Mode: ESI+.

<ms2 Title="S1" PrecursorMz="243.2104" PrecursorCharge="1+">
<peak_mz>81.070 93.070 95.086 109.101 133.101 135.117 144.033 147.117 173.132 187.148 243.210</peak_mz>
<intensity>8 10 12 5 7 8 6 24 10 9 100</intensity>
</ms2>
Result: Composition C18H27+; not identified further. A better scan would help confirm this. Retention 5.2 min.
Possible structures (probability): CC12CC=C3C4=C(CCCC4)CCC3C1CCC2 as [M+H]+ (0.15); CC12CCC3C4CCCC=C4CCC3C1CCC2O as [M+H-H2O]+ (0.07); CC1=CCCC2(C)C1CCC1(C)C(=O)C(C)CCC12 as [M+H-H2O]+ (0.04); 5-methyltetracyclo[7.5.3.01,10.04,9]heptadeca-2,7-diene, CC1CC=CC23CCCC4(C=CC12)CCCCC43 as [M+H]+ (0.03); something else (0.71)
Peak formulas, by exact mass: 243.210 C18H27+ (precursor); 187.148 C14H19+ (C4H8 lost); 173.132 C13H17+ (C5H10 lost); 147.117 C11H15+ (C7H12 lost); 135.117 C10H15+; 133.101 C10H13+; 109.101 C8H13+; 95.086 C7H11+; 93.070 C7H9+; 81.070 C6H9+

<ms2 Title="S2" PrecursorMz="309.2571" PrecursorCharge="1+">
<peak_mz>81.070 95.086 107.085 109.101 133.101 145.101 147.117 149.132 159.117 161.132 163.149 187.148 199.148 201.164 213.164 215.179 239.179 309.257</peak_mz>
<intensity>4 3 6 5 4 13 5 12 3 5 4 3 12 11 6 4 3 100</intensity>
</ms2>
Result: Composition C23H33+; not identified further. A better scan would help confirm this. Retention 5.2 min.
Peak formulas, by exact mass: 309.257 C23H33+ (precursor); 239.179 C18H23+ (C5H10 lost); 215.179 C16H23+ (C7H10 lost); 213.164 C16H21+ (C7H12 lost); 201.164 C15H21+; 199.148 C15H19+; 187.148 C14H19+; 163.149 C12H19+; 161.132 C12H17+; 159.117 C12H15+; 149.132 C11H17+; 147.117 C11H15+; 145.101 C11H13+; 133.101 C10H13+; 109.101 C8H13+; 107.085 C8H11+; 95.086 C7H11+; 81.070 C6H9+

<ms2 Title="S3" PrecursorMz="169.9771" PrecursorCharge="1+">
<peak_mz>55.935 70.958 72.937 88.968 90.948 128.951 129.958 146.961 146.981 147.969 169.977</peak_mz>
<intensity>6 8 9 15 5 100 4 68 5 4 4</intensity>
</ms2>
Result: Likely inorganic or metal-containing ion. Retention 5.3 min.

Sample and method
Species: Rattus
Instrument: Q Exactive
Preparation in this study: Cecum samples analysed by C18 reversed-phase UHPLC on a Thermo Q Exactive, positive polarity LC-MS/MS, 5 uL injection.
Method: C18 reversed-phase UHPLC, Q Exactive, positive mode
Material: cecum
Dataset: SEED - Rat Cecum
Tags: SEED, CMI, rat, cecum
Repository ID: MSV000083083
